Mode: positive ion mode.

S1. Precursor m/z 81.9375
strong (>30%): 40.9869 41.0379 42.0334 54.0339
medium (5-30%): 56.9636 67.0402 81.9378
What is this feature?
Formula: undetermined. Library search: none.

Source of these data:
Sample origin: Homo sapiens
MS platform: 6545 Q-TOF LC/MS
Dose: 40 uL injection
Title: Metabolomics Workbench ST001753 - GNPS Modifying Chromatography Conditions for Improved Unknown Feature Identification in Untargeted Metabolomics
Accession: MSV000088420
